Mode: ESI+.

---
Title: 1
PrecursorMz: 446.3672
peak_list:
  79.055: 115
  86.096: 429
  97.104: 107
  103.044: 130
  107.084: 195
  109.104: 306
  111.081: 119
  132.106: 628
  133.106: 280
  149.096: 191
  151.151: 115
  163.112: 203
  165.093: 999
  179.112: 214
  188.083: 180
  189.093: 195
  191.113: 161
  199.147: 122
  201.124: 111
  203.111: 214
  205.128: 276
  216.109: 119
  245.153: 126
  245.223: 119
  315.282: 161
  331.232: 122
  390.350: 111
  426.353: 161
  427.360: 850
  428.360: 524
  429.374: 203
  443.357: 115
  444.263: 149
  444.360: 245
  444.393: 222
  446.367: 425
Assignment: Best ion formula, uncertain: C28H48NO3+. Retention 651 s.

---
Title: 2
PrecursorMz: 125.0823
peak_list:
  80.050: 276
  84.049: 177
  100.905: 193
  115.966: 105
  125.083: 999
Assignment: Best ion formula, uncertain: C5H9N4+. This scan alone may not settle the call. Retention 655 s.

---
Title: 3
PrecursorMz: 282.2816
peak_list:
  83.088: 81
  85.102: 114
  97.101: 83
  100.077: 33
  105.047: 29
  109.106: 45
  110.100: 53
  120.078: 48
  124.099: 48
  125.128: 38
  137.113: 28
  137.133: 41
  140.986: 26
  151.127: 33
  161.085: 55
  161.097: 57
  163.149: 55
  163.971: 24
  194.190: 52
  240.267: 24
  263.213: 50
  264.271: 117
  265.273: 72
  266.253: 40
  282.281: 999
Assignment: Composition C18H36NO+; not identified further. Retention 653 s.

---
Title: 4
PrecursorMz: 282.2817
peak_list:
  79.053: 56  # C6H7+
  81.065: 56
  83.090: 67
  84.079: 78
  91.054: 81  # C7H7+
  95.081: 59
  96.081: 87  # C6H10N+
  97.101: 115  # C7H13+
  98.084: 101
  107.087: 78  # C8H11+
  111.119: 73  # C8H15+
  114.092: 59  # C6H12NO+
  115.075: 70
  123.117: 59  # C9H15+
  124.116: 53
  125.096: 101  # C8H13O+
  135.122: 76
  138.135: 59
  152.145: 154  # C10H18N+
  153.135: 78
  154.129: 70
  180.171: 64
  194.194: 59
  203.023: 50
  222.226: 109  # C15H28N+
  235.114: 56
  264.271: 76  # C18H34N+
  282.280: 999  # precursor
Assignment: Best ion formula, uncertain: C18H36NO+. Retention 655 s.

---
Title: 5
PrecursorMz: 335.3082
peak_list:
  83.061: 8
  86.962: 8
  100.074: 10
  121.078: 29  # C7H9N2+
  122.085: 11
  123.092: 22  # C7H11N2+
  133.103: 17  # C10H13+
  135.092: 20  # C8H11N2+
  136.105: 10
  139.087: 136  # C7H11N2O+
  140.090: 28
  144.084: 8
  147.120: 7
  149.105: 8
  164.133: 9
  170.156: 8
  212.208: 8
  224.202: 11  # C14H26NO+
  227.226: 11
  245.228: 8
  254.242: 7
  292.290: 9
  294.294: 9
  295.873: 11
  301.288: 16
  315.296: 7
  317.297: 222  # C21H37N2+
  318.305: 44
  319.046: 9
  319.236: 8
  319.300: 39
  320.296: 12
  321.285: 12
  333.253: 8
  333.293: 20
  335.309: 999  # precursor
Assignment: Best ion formula, uncertain: C21H39N2O+. This scan alone may not settle the call. Retention 659 s.

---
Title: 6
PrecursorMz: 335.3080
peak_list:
  83.085: 12  # C6H11+
  84.085: 10
  93.069: 9
  95.083: 8
  97.100: 19  # C7H13+
  121.077: 28  # C7H9N2+
  123.119: 13  # C9H15+
  124.114: 10
  130.067: 9
  132.079: 9
  138.080: 9
  139.087: 141  # C7H11N2O+
  140.090: 9
  149.108: 9
  151.145: 9
  152.100: 12
  162.119: 15
  177.157: 9
  187.124: 9
  193.207: 13
  199.172: 9
  202.101: 13
  205.196: 9
  210.189: 10
  217.205: 9
  254.212: 11
  275.249: 11
  289.260: 9
  302.271: 11
  315.281: 13
  317.296: 278  # C21H37N2+
  318.300: 52
  319.303: 38
  320.317: 10
  333.296: 11
  335.308: 999  # precursor
Assignment: Best ion formula, uncertain: C21H39N2O+. This scan alone may not settle the call. Retention 660 s.
Candidates for C21H38N2O [M+H]+, with the chance of each: 0.10 1-(1H-imidazol-2-yl)-2-tetradecylcyclobutan-1-ol, CCCCCCCCCCCCCCC1CCC1(O)c1ncc[nH]1; 0.90 something else

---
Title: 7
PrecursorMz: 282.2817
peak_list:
  79.051: 36
  81.054: 16
  81.069: 17  # C6H9+
  83.086: 15  # C6H11+
  84.079: 12
  86.057: 20
  94.074: 32
  95.086: 93  # C7H11+
  97.075: 29
  98.105: 32
  107.140: 16
  111.116: 83  # C8H15+
  114.095: 29
  138.129: 24  # C9H16N+
  139.135: 28
  152.146: 21  # C10H18N+
  165.134: 34
  179.090: 26
  180.175: 14  # C12H22N+
  192.069: 14
  194.191: 28  # C13H24N+
  219.130: 11
  224.104: 30
  227.229: 18
  249.256: 17
  264.271: 50  # C18H34N+
  265.256: 18  # C18H33O+
  282.282: 999  # precursor
Assignment: Ion C18H36NO+, likely [M+H]+ of C18H35NO; structure open. Retention 654 s.

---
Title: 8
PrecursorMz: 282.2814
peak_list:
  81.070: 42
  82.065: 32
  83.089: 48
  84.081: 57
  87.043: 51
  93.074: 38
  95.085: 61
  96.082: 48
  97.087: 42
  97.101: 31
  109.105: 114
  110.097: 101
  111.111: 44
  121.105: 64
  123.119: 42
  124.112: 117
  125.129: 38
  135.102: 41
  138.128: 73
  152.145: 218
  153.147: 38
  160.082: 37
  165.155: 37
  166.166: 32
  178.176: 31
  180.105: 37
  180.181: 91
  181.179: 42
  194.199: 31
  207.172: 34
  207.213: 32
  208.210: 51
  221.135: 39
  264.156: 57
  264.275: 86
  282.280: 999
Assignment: Best ion formula, uncertain: C18H36NO+. Retention 658 s.

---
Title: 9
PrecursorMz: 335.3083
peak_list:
  109.102: 23  # C8H13+
  110.103: 10
  118.065: 12  # C8H8N+
  122.103: 11
  123.096: 28
  123.117: 24  # C9H15+
  134.083: 11
  135.103: 19
  136.100: 10
  137.073: 10
  139.088: 123  # C7H11N2O+
  140.077: 13
  145.099: 11
  147.090: 16
  149.114: 19
  152.103: 22
  163.151: 15  # C12H19+
  188.148: 13
  210.189: 14  # C13H24NO+
  212.209: 28
  219.190: 16
  221.191: 16  # C15H25O+
  276.277: 13
  301.291: 32
  302.293: 14
  305.045: 15
  306.303: 11
  311.294: 11
  315.277: 13
  316.271: 11
  317.253: 16
  317.297: 294  # C21H37N2+
  318.288: 20
  319.299: 54
  333.295: 15
  335.309: 999  # precursor
Assignment: Best ion formula, uncertain: C21H39N2O+. This scan alone may not settle the call. Retention 661 s.

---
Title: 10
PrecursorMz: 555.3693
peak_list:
  81.070: 21
  95.085: 31
  109.101: 34
  121.101: 28
  123.118: 28
  135.119: 41  # C10H15+
  149.135: 25
  151.077: 27
  151.115: 25
  154.065: 23
  161.134: 32
  163.151: 20
  169.088: 23
  175.148: 22
  181.088: 32
  182.060: 42
  197.083: 999  # C10H13O4+
  198.087: 100
  209.157: 27
  211.099: 21
  221.119: 23
  223.100: 26
  223.173: 23
  231.105: 39
  233.121: 21
  235.098: 22
  237.115: 98  # C13H17O4+
  237.188: 32
  263.130: 55  # C15H19O4+
  305.177: 22
  359.292: 58
  427.345: 29
  519.347: 23
  537.357: 138  # C34H49O5+
  538.363: 45
  555.369: 439  # precursor
Assignment: Composition C34H51O6+; not identified further. This scan alone may not settle the call. Retention 659 s.

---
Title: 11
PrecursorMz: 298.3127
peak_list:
  116.110: 21
  149.137: 12
  158.150: 10
  210.083: 10
  240.127: 12
  256.267: 999  # C16H34NO+
  257.267: 122
  263.201: 11
  271.141: 12
  284.108: 12
  296.297: 14
  298.313: 515  # precursor
Assignment: Ion C19H40NO+, likely [M+H]+ of C19H39NO; structure open. This scan alone may not settle the call. Retention 649 s.
Candidates for C19H39NO [M+H]+, with the chance of each: 0.30 Palmitoylisopropylamide, CCCCCCCCCCCCCCCC(=O)NC(C)C; 0.03 Hexadecanoic acid propylamide, CCCCCCCCCCCCCCCC(=O)NCCC; 0.67 something else

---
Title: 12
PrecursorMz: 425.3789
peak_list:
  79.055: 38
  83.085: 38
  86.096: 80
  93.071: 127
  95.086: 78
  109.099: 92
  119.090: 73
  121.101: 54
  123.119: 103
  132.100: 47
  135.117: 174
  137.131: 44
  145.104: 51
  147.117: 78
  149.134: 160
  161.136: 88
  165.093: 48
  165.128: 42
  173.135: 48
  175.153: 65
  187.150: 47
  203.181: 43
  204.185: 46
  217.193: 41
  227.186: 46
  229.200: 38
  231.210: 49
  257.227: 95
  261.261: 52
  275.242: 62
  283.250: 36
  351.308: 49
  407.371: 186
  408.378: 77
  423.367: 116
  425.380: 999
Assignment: Losses from the precursor: H2O to 407.371. By mass alone: 123.119 C9H15+, 86.096 C5H12N+, 83.085 C6H11+. Ranked ion formulas (unconfirmed): C25H49N2O3+ 0.14. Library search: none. Retention 657 s.

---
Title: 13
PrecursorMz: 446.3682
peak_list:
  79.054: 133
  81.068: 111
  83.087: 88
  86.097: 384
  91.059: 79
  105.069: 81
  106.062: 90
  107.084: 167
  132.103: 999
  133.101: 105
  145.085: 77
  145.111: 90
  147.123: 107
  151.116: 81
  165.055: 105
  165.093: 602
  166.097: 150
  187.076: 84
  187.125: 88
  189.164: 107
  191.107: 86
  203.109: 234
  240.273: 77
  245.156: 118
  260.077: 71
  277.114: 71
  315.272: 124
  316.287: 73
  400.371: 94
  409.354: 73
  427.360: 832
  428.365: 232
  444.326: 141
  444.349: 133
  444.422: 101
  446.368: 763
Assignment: By mass alone: 86.097 C5H12N+, 83.087 C6H11+. No confident formula. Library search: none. Retention 649 s.

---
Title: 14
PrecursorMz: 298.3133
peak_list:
  81.073: 11
  83.086: 12
  183.030: 12
  209.093: 12
  228.250: 12
  239.258: 11
  255.124: 17
  256.184: 13
  256.229: 49
  256.267: 999  # C16H34NO+
  257.267: 106
  258.264: 18
  280.309: 12
  298.313: 426  # precursor
Assignment: Ion C19H40NO+, likely [M+H]+ of C19H39NO; structure open. Class: Fatty Acyls. This scan alone may not settle the call. Retention 648 s.
Candidates for C19H39NO [M+H]+, with the chance of each: 0.30 Palmitoylisopropylamide, CCCCCCCCCCCCCCCC(=O)NC(C)C; 0.03 Hexadecanoic acid propylamide, CCCCCCCCCCCCCCCC(=O)NCCC; 0.67 something else

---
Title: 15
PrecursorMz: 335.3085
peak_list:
  81.069: 19
  83.087: 29  # C6H11+
  84.089: 20
  85.039: 22  # C3H5N2O+
  97.099: 28
  98.105: 23
  109.105: 42
  121.077: 81  # C7H9N2+
  123.093: 26  # C7H11N2+
  123.120: 19
  134.070: 20
  134.086: 17
  135.094: 46  # C8H11N2+
  139.089: 168  # C7H11N2O+
  146.085: 18
  147.118: 16
  149.102: 19
  175.127: 17
  175.152: 26
  207.237: 22
  211.198: 18
  241.278: 21
  273.075: 19
  276.273: 21  # C19H34N+
  290.215: 18
  302.121: 20
  302.272: 18
  315.285: 30
  317.296: 503  # C21H37N2+
  318.299: 111
  319.303: 58
  320.293: 18
  321.211: 24
  333.302: 26
  333.330: 50
  335.310: 999  # precursor
Assignment: Best ion formula, uncertain: C21H39N2O+. This scan alone may not settle the call. Retention 662 s.
Candidates for C21H38N2O [M+H]+, with the chance of each: 0.10 1-(1H-imidazol-2-yl)-2-tetradecylcyclobutan-1-ol, CCCCCCCCCCCCCCC1CCC1(O)c1ncc[nH]1; 0.90 something else

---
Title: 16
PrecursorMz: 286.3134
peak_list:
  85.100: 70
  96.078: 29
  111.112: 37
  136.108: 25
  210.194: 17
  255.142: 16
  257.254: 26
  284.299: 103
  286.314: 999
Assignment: Best ion formula, uncertain: C18H40NO+. This scan alone may not settle the call. Retention 648 s.

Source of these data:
Organism: Mus musculus
Instrument: maXis
Preparation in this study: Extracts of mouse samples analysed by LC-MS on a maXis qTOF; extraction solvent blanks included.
Model: MUP-uPA
Genotype: Cd8a knockout
Dataset: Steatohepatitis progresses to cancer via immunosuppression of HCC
